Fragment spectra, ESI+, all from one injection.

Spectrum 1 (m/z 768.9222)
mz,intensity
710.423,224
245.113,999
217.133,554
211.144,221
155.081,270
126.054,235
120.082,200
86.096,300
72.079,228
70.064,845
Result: Low-mass fragments fit 86.096 C5H12N+. Commonly read as 86.096 (leucine or isoleucine immonium), though other structures fit. No confident formula. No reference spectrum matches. Eluted at 11.5 min.

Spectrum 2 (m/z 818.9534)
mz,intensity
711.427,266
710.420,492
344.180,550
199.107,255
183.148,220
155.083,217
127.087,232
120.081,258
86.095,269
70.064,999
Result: Low-mass fragments fit 127.087 C6H11N2O+, 120.081 C8H10N+. Commonly read as 120.081 (phenylalanine immonium), though other structures fit. No confident formula. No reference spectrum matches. Eluted at 11.7 min.

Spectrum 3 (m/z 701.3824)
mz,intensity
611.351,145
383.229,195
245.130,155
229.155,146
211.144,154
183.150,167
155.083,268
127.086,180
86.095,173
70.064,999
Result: No confident formula. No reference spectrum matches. Eluted at 11.4 min.

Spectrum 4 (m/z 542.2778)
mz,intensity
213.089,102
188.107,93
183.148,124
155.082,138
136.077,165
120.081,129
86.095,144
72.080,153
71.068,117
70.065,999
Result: Low-mass fragments fit 120.081 C8H10N+, 70.065 C4H8N+. Commonly read as 70.065 (proline immonium), though other structures fit. No confident formula. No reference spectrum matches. Eluted at 11.7 min.

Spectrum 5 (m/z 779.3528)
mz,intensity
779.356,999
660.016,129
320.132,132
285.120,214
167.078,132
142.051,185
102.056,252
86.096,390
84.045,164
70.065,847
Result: Low-mass fragments fit 102.056 C4H8NO2+, 86.096 C5H12N+, 70.065 C4H8N+. Commonly read as 86.096 (leucine or isoleucine immonium), 70.065 (proline immonium), though other structures fit. No confident formula. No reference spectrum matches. Eluted at 11.6 min.

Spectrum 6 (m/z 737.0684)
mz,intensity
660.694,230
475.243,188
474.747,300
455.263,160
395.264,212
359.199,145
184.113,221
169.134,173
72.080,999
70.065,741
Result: Low-mass fragments fit 169.134 C9H17N2O+, 70.065 C4H8N+. Commonly read as 70.065 (proline immonium), though other structures fit. No confident formula. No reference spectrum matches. Eluted at 11.4 min.

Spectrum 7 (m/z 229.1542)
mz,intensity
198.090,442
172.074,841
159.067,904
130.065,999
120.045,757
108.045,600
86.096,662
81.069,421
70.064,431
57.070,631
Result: Tentative composition C11H21N2O3+. Eluted at 11.4 min.

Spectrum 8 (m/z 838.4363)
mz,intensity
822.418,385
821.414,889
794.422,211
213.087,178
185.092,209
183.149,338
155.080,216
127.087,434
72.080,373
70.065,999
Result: Low-mass fragments fit 127.087 C6H11N2O+, 72.080 C4H10N+, 70.065 C4H8N+. Commonly read as 70.065 (proline immonium), though other structures fit. No confident formula. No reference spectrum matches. Eluted at 11.3 min.

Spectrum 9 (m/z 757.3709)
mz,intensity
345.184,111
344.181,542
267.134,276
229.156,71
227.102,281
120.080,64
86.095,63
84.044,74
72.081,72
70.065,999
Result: Low-mass fragments fit 84.044 C4H6NO+, 72.081 C4H10N+, 70.065 C4H8N+. Commonly read as 70.065 (proline immonium), though other structures fit. No confident formula. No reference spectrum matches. Eluted at 11.5 min.

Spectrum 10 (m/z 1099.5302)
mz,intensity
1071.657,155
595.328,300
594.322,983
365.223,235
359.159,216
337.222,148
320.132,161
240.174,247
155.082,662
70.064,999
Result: Low-mass fragments fit 70.064 C4H8N+. Commonly read as 70.064 (proline immonium), though other structures fit. No confident formula. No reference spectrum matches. Eluted at 11.6 min.

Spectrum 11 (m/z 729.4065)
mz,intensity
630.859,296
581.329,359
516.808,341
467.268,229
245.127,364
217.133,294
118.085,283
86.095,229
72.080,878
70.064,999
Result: Low-mass fragments fit 72.080 C4H10N+. No confident formula. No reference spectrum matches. Eluted at 11.4 min.

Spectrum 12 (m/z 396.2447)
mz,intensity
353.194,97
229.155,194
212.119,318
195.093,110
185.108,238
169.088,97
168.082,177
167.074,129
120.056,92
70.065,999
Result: Low-mass fragments fit 120.056 C6H6N3+, 70.065 C4H8N+. Commonly read as 70.065 (proline immonium), though other structures fit. No confident formula. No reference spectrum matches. Eluted at 11.4 min.

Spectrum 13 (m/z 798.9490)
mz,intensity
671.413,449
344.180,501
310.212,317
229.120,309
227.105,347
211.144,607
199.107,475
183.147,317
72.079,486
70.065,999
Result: Low-mass fragments fit 70.065 C4H8N+. Commonly read as 70.065 (proline immonium), though other structures fit. No confident formula. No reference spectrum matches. Eluted at 11.5 min.

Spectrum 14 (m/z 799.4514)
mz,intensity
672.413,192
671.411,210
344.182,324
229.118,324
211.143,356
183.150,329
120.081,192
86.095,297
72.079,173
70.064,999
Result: Low-mass fragments fit 120.081 C8H10N+, 70.064 C4H8N+. Commonly read as 120.081 (phenylalanine immonium), 70.064 (proline immonium), though other structures fit. No confident formula. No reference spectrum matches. Eluted at 11.5 min.

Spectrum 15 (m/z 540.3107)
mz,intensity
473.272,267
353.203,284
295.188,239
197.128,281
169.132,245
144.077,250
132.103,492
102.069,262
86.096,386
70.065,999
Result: Low-mass fragments fit 144.077 C5H10N3O2+, 86.096 C5H12N+, 70.065 C4H8N+. Commonly read as 86.096 (leucine or isoleucine immonium), 70.065 (proline immonium), though other structures fit. No confident formula. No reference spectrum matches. Eluted at 11.6 min.

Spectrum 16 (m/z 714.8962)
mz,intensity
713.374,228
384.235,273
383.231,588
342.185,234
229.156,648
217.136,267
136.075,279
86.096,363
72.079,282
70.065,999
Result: Low-mass fragments fit 86.096 C5H12N+, 70.065 C4H8N+. Commonly read as 86.096 (leucine or isoleucine immonium), 70.065 (proline immonium), though other structures fit. No confident formula. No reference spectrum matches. Eluted at 11.4 min.

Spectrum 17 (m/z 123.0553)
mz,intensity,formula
123.054,999,C6H7N2O+ precursor
106.076,157,
105.043,97,
99.948,90,
96.045,132,C5H6NO+ (loss of HCN)
82.051,146,
80.049,766,C5H6N+ (loss of HNCO)
78.984,125,
54.039,157,
Result: Tentatively Nicotinamide, NC(=O)c1cccnc1 (C6H6N2O, [M+H]+). Likely class: Pyridines and derivatives. (p = 0.61). Eluted at 11.5 min.
Structure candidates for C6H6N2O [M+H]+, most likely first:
- 0.61 Nicotinamide, NC(=O)c1cccnc1
- 0.23 Isonicotinamide, NC(=O)c1ccncc1
- 0.05 4H-pyrrolo[1,2-e][1,2,5]oxadiazine, C1=NOc2cccn2C1
- 0.11 not listed

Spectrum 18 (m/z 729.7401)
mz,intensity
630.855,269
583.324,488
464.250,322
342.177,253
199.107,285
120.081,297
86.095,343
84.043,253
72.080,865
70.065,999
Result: Low-mass fragments fit 120.081 C8H10N+, 70.065 C4H8N+. Commonly read as 120.081 (phenylalanine immonium), 70.065 (proline immonium), though other structures fit. No confident formula. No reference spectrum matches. Eluted at 11.4 min.

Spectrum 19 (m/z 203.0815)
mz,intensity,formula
203.081,666,C11H11N2O2+ precursor
186.073,158,
185.071,999,C11H9N2O+ (loss of H2O)
140.041,61,
132.042,43,
130.049,40,
130.040,47,
93.070,42,C7H9+ (loss of C4H2N2O2)
92.028,37,
77.037,76,
Result: Tentatively Vasicinone, O=c1c2ccccc2nc2n1CCC2O (C11H10N2O2, [M+H]+). This scan alone may not settle the call. (p = 0.57). Eluted at 11.5 min.
Structure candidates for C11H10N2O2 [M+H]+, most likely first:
- 0.57 Vasicinone, O=c1c2ccccc2nc2n1CCC2O
- 0.43 not listed

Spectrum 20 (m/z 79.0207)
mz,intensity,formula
79.021,315,C2H7OS+ precursor
63.997,999,
62.990,82,CH3OS+ (loss of CH4)
62.017,40,
61.010,136,C2H5S+ (loss of H2O)
46.994,55,CH3S+ (loss of CH4O)
Result: Likely Dimethyl sulfoxide, C[S+](C)[O-] (C2H6OS, [M+H]+). (p = 0.78). Eluted at 11.4 min.
Structure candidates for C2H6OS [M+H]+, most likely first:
- 0.78 Dimethyl sulfoxide, C[S+](C)[O-]
- 0.22 not listed

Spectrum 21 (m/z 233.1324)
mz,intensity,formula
233.134,458,C18H17+ precursor
218.109,384,C17H14+•
203.083,342,
202.077,420,
191.085,153,C15H11+ (loss of C3H6)
178.077,285,
165.070,193,C13H9+ (loss of C5H8)
155.086,143,C12H11+ (loss of C6H6)
117.070,235,C9H9+ (loss of C9H8)
91.054,999,C7H7+ (loss of C11H10)
Result: Tentative composition C18H17+. (p = 0.83). Eluted at 11.3 min.

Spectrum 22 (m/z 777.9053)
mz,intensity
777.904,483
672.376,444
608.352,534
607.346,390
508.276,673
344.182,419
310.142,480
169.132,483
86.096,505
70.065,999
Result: Low-mass fragments fit 70.065 C4H8N+. Commonly read as 70.065 (proline immonium), though other structures fit. No confident formula. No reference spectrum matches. Eluted at 11.4 min.

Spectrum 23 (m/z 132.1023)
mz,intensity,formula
90.990,95,
90.979,92,
89.038,92,
88.985,101,
88.011,113,
86.097,999,C5H12N+ (loss of CH2O2)
69.068,406,
61.011,98,
56.050,127,C3H6N+ (loss of C3H8O2)
45.052,151,
Result: [M+H]+ of C6H13NO2; a weak lead is Leucine, CC(C)CC(N)C(=O)O or something close to it. This scan alone may not settle the call. (p = 0.57). Eluted at 11.7 min.
Structure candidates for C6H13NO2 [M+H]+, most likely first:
- 0.57 Leucine, CC(C)CC(N)C(=O)O
- 0.11 Isoleucine, CCC(C)C(N)C(=O)O
- 0.32 not listed

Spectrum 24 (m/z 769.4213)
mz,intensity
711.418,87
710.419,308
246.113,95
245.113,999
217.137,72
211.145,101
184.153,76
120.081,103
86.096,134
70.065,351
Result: Low-mass fragments fit 120.081 C8H10N+, 86.096 C5H12N+, 70.065 C4H8N+. Commonly read as 70.065 (proline immonium), though other structures fit. No confident formula. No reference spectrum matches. Eluted at 11.5 min.

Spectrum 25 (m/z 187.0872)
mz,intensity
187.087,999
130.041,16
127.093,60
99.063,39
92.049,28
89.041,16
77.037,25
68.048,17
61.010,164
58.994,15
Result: Tentative composition C11H11N2O+. This scan alone may not settle the call. Eluted at 11.5 min.

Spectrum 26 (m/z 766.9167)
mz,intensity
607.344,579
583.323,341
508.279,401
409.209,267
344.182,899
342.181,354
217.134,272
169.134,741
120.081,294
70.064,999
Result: Low-mass fragments fit 120.081 C8H10N+. Commonly read as 120.081 (phenylalanine immonium), though other structures fit. No confident formula. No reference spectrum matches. Eluted at 11.3 min.

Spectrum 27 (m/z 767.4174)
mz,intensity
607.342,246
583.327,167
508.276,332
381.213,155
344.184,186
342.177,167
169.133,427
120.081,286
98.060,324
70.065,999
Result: Low-mass fragments fit 120.081 C8H10N+, 70.065 C4H8N+. Commonly read as 120.081 (phenylalanine immonium), 70.065 (proline immonium), though other structures fit. No confident formula. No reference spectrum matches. Eluted at 11.3 min.

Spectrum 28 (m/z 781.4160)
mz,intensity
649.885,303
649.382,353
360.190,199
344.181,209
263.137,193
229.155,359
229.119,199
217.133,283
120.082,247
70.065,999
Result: Low-mass fragments fit 70.065 C4H8N+. Commonly read as 70.065 (proline immonium), though other structures fit. No confident formula. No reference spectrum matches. Eluted at 11.3 min.

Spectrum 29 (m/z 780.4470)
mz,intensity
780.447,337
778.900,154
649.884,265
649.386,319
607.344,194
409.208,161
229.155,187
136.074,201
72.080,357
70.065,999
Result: Low-mass fragments fit 70.065 C4H8N+. Commonly read as 70.065 (proline immonium), though other structures fit. No confident formula. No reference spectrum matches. Eluted at 11.3 min.

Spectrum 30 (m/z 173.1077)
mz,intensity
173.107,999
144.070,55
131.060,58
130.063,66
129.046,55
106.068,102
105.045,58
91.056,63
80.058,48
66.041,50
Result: Tentative composition C11H13N2+. Eluted at 11.7 min.

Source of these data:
Source: Pseudomonas aeruginosa
Mass spectrometer: timsTOF Pro
Medium: LB medium
Time: grown to OD600 about 2
Extract: methanol
Strain: isolate F2166
Method: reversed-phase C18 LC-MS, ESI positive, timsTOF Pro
Material: bacterial cell pellet
Title: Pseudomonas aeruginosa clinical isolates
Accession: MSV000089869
